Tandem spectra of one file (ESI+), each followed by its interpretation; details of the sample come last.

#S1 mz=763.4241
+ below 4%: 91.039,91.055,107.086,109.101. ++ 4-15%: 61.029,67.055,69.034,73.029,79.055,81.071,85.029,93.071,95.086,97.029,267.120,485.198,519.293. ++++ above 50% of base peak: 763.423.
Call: By mass alone: 109.101 C8H13+, 107.086 C8H11+, 97.029 C5H5O2+, 95.086 C7H11+, 93.071 C7H9+, 91.039 C3H7O3+, 85.029 C4H5O2+. Collision energy 27.5.

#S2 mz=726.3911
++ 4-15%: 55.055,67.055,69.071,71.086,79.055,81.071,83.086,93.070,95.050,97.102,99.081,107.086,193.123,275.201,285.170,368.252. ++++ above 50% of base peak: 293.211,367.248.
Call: Tentative formulas, best first: C33H60NO16+ (score 0.62, explains 65%). If right, neutral C33H56O16, [M+NH4]+. Under C33H60NO16+: main product ions: 367.248 C21H35O5+, 293.211 C18H29O3+, 285.170 C15H25O5+, 275.201 C18H27O2+, 193.123 C12H17O2+, 107.086 C8H11+, 99.081 C6H11O+, 97.102 C7H13+, 95.050 C6H7O+, 93.070 C7H9+, 83.086 C6H11+, 81.071 C6H9+, 79.055 C6H7+, 71.086 C5H11+, 69.071 C5H9+, 67.055 C5H7+, 55.055 C4H7+. Collision energy 27.5.

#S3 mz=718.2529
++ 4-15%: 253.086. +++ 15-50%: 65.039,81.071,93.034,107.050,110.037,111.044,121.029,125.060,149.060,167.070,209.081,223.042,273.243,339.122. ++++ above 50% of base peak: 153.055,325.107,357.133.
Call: By mass alone: 153.055 C8H9O3+, 125.060 C7H9O2+, 111.044 C6H7O2+, 107.050 C7H7O+, 93.034 C6H5O+, 81.071 C6H9+. Tentative formulas, best first: C29H45NNaO18+ (score 0.22, explains 95%); C24H49NO21P+ (score 0.16, explains 100%). Collision energy 27.5.

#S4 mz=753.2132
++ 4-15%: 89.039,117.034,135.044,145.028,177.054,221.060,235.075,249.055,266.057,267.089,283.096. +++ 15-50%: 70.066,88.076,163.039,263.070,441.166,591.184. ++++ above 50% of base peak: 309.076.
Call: By mass alone: 89.039 C7H5+, 88.076 C4H10NO+. Tentative formulas, best first: C36H37N2O16+ (score 0.45, explains 94%). Collision energy 27.5.

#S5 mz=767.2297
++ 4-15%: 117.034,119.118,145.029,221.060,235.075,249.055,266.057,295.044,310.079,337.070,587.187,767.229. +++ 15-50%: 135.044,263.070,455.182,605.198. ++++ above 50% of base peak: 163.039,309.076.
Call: C37H39N2O16+; most likely C37H38N2O16 as [M+H]+. No structure assigned. Estimated probability 0.78. Collision energy 27.5.
Peak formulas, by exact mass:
  117.034: C8H5O+
  119.118: C5H15N2O+
  135.044: C8H7O2+
  145.029: C9H5O2+
  163.039: C9H7O3+
  221.060: C15H9O2+
  235.075: C16H11O2+
  249.055: C16H9O3+
  263.070: C17H11O3+
  266.057: C16H10O4+•
  309.076: C18H13O5+
  337.070: C19H13O6+
  455.182: C24H27N2O7+
  587.187: C28H31N2O12+
  605.198: C28H33N2O13+
  767.229: C37H39N2O16+ precursor

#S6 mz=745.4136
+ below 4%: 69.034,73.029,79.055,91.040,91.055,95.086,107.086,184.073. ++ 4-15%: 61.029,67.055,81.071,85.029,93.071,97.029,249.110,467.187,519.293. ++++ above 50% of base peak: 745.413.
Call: By mass alone: 107.086 C8H11+, 97.029 C5H5O2+, 91.055 C7H7+, 91.040 C3H7O3+, 85.029 C4H5O2+. Often a marker: 91.055 (benzyl or tropylium); isomers are possible. Collision energy 27.5.

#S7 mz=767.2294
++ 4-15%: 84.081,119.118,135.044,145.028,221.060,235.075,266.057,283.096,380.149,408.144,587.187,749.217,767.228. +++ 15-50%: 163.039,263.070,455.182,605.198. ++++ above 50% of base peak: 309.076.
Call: C37H39N2O16+; most likely C37H38N2O16 as [M+H]+. No structure assigned. Estimated probability 0.78. Collision energy 27.5.
Peak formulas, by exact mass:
  84.081: C5H10N+
  119.118: C5H15N2O+
  135.044: C8H7O2+
  145.028: C9H5O2+
  163.039: C9H7O3+
  221.060: C15H9O2+
  235.075: C16H11O2+
  263.070: C17H11O3+
  283.096: C17H15O4+
  309.076: C18H13O5+
  380.149: C22H22NO5+
  408.144: C23H22NO6+
  455.182: C24H27N2O7+
  587.187: C28H31N2O12+
  605.198: C28H33N2O13+
  767.228: C37H39N2O16+ precursor

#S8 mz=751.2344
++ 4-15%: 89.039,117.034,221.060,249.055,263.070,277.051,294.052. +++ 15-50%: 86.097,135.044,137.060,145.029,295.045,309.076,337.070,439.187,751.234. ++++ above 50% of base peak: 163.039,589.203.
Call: By mass alone: 137.060 C8H9O2+, 89.039 C7H5+. Tentative formulas, best first: C37H39N2O15+ (score 0.21, explains 94%). Collision energy 27.5.

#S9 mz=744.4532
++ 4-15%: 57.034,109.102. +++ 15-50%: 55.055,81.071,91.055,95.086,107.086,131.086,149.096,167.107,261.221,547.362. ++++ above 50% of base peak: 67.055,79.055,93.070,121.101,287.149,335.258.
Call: C38H66NO13+; most likely C38H62O13 as [M+NH4]+. No structure assigned. Estimated probability 0.81. Collision energy 27.5.
Peak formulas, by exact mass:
  55.055: C4H7+
  57.034: C3H5O+
  67.055: C5H7+
  79.055: C6H7+
  81.071: C6H9+
  91.055: C7H7+
  93.070: C7H9+
  95.086: C7H11+
  107.086: C8H11+
  109.102: C8H13+
  121.101: C9H13+
  131.086: C10H11+
  149.096: C10H13O+
  167.107: C10H15O2+
  261.221: C18H29O+
  287.149: C14H23O6+
  335.258: C21H35O3+
  547.362: C32H51O7+

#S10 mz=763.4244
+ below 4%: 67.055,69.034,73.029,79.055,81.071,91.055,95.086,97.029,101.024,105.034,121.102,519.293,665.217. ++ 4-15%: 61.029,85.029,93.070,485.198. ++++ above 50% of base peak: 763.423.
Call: By mass alone: 121.102 C9H13+, 101.024 C4H5O3+, 97.029 C5H5O2+, 93.070 C7H9+, 91.055 C7H7+. Often a marker: 91.055 (benzyl or tropylium); isomers are possible. Collision energy 27.5.

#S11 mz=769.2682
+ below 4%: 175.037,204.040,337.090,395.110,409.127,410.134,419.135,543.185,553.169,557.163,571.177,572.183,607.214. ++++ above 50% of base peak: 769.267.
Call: Composition C37H46NaO16+; not identified further. Likely class: Lignan glycosides. Estimated probability 0.98. Collision energy 27.5.
Peak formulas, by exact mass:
  175.037: C8H8NaO3+
  204.040: C9H9NaO4+•
  337.090: C14H18NaO8+
  395.110: C20H20NaO7+
  409.127: C21H22NaO7+
  410.134: C21H23NaO7+•
  419.135: C21H23O9+
  553.169: C27H30NaO11+
  557.163: C26H30NaO12+
  607.214: C31H36NaO11+
  769.267: C37H46NaO16+ precursor

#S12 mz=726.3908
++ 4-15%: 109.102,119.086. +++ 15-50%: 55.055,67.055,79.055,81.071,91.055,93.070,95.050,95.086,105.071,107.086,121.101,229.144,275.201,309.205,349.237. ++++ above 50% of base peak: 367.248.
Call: By mass alone: 121.101 C9H13+, 119.086 C9H11+, 109.102 C8H13+, 107.086 C8H11+, 105.071 C8H9+, 95.086 C7H11+, 95.050 C6H7O+, 93.070 C7H9+, 91.055 C7H7+. Often a marker: 91.055 (benzyl or tropylium); isomers are possible. Collision energy 27.5.

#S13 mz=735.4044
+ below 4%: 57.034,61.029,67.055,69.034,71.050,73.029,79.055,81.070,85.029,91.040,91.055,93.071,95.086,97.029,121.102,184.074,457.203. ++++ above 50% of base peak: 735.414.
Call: By mass alone: 121.102 C9H13+, 95.086 C7H11+, 81.070 C6H9+. Collision energy 27.5.

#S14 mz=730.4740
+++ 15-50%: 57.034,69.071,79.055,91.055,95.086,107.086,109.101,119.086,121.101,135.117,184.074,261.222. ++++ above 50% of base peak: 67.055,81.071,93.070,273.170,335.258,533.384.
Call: By mass alone: 135.117 C10H15+, 121.101 C9H13+, 119.086 C9H11+, 109.101 C8H13+, 107.086 C8H11+, 95.086 C7H11+, 93.070 C7H9+, 91.055 C7H7+. Often a marker: 91.055 (benzyl or tropylium); isomers are possible. Tentative formulas, best first: C38H68NO12+ (score 0.46, explains 71%). Collision energy 27.5.

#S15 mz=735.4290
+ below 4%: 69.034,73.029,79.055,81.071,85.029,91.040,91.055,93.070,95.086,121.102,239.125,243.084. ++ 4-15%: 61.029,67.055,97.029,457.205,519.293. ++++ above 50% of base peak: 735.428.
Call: By mass alone: 121.102 C9H13+, 97.029 C5H5O2+, 95.086 C7H11+, 93.070 C7H9+, 91.055 C7H7+, 91.040 C3H7O3+, 85.029 C4H5O2+, 79.055 C6H7+. Often a marker: 91.055 (benzyl or tropylium); isomers are possible. Collision energy 27.5.

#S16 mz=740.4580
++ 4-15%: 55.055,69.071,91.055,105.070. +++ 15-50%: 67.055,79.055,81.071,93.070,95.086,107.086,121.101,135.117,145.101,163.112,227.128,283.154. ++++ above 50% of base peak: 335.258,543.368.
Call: Tentative composition C39H66NO12+. Estimated probability 0.64. Collision energy 27.5.
Peak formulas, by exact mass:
  55.055: C4H7+
  67.055: C5H7+
  69.071: C5H9+
  79.055: C6H7+
  81.071: C6H9+
  91.055: C7H7+
  93.070: C7H9+
  95.086: C7H11+
  105.070: C8H9+
  107.086: C8H11+
  121.101: C9H13+
  135.117: C10H15+
  145.101: C11H13+
  163.112: C11H15O+
  227.128: C12H19O4+
  283.154: C15H23O5+
  335.258: C21H35O3+
  543.368: C33H51O6+

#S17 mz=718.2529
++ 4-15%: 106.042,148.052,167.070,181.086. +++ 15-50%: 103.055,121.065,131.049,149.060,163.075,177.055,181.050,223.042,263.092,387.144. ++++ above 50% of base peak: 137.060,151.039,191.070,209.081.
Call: Tentative formulas, best first: C29H45NNaO18+ (score 0.56, explains 100%). If right, neutral C29H45NO18, [M+Na]+. Under C29H45NNaO18+: main product ions: 387.144 C21H23O7+, 263.092 C14H15O5+, 223.042 C5H12NaO8+, 209.081 C11H13O4+, 191.070 C11H11O3+, 181.086 C10H13O3+, 181.050 C9H9O4+, 177.055 C10H9O3+, 167.070 C9H11O3+, 163.075 C10H11O2+, 151.039 C8H7O3+, 149.060 C9H9O2+, 137.060 C8H9O2+, 131.049 C9H7O+, 121.065 C8H9O+, 103.055 C8H7+. Collision energy 27.5.

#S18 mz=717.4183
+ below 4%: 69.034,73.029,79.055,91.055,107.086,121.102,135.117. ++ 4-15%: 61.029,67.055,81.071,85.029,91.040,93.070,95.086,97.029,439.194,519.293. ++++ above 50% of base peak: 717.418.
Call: C38H62NaO11+; most likely C38H62O11 as [M+Na]+. No structure assigned. Estimated probability 0.75. Collision energy 27.5.
Peak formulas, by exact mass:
  61.029: C2H5O2+
  67.055: C5H7+
  69.034: C4H5O+
  73.029: C3H5O2+
  79.055: C6H7+
  81.071: C6H9+
  85.029: C4H5O2+
  91.040: C3H7O3+
  91.055: C7H7+
  93.070: C7H9+
  95.086: C7H11+
  97.029: C5H5O2+
  107.086: C8H11+
  121.102: C9H13+
  135.117: C10H15+
  439.194: C20H32NaO9+
  519.293: C27H44NaO8+
  717.418: C38H62NaO11+ precursor

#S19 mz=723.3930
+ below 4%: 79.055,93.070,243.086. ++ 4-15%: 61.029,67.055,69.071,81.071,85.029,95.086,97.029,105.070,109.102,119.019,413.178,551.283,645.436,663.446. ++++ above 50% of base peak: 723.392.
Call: By mass alone: 109.102 C8H13+, 105.070 C8H9+, 97.029 C5H5O2+, 95.086 C7H11+, 93.070 C7H9+, 85.029 C4H5O2+. Collision energy 27.5.

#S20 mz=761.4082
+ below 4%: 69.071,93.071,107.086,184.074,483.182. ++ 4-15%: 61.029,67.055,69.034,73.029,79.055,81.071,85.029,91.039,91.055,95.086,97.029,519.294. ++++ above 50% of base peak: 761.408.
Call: By mass alone: 107.086 C8H11+, 97.029 C5H5O2+, 95.086 C7H11+, 91.055 C7H7+, 91.039 C3H7O3+. Often a marker: 91.055 (benzyl or tropylium); isomers are possible. Collision energy 27.5.

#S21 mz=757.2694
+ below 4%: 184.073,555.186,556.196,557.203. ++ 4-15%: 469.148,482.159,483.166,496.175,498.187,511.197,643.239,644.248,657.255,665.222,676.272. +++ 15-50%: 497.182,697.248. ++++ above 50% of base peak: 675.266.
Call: Tentative composition C36H46NaO16+. Estimated probability 0.51. Collision energy 27.5.
Peak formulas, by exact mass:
  469.148: C23H26NaO9+
  482.159: C26H26O9+•
  483.166: C26H27O9+
  497.182: C27H29O9+
  511.197: C28H31O9+
  644.248: C33H40O13+•
  657.255: C34H41O13+
  675.266: C34H43O14+ (loss of C2H3NaO2)
  697.248: C34H42NaO14+ (loss of C2H4O2)

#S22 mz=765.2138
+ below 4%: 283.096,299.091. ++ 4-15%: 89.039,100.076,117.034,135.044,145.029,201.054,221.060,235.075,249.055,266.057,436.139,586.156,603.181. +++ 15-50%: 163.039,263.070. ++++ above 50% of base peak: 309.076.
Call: By mass alone: 100.076 C5H10NO+, 89.039 C7H5+. Collision energy 27.5.

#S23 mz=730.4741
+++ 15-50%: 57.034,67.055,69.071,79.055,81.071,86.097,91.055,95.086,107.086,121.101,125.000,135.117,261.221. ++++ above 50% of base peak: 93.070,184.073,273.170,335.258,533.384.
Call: By mass alone: 135.117 C10H15+, 121.101 C9H13+, 107.086 C8H11+, 95.086 C7H11+, 93.070 C7H9+, 91.055 C7H7+, 86.097 C5H12N+. Often a marker: 91.055 (benzyl or tropylium); isomers are possible. Collision energy 27.5.

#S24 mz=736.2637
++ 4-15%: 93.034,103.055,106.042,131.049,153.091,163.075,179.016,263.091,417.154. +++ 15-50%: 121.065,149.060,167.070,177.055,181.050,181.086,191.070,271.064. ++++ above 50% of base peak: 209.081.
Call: By mass alone: 121.065 C8H9O+, 103.055 C8H7+, 93.034 C6H5O+. Tentative formulas, best first: C29H47NNaO19+ (score 0.24, explains 100%); C31H46NO19+ (score 0.12, explains 96%). Collision energy 27.5.

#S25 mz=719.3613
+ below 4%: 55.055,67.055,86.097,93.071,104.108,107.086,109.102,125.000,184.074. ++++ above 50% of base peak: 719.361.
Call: By mass alone: 109.102 C8H13+, 107.086 C8H11+, 104.108 C5H14NO+. Often a marker: 104.108 (choline); isomers are possible. Collision energy 27.5.

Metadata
Species named by the depositors: Sagittaria trifolia
Mass spectrometer: Q Exactive
Title: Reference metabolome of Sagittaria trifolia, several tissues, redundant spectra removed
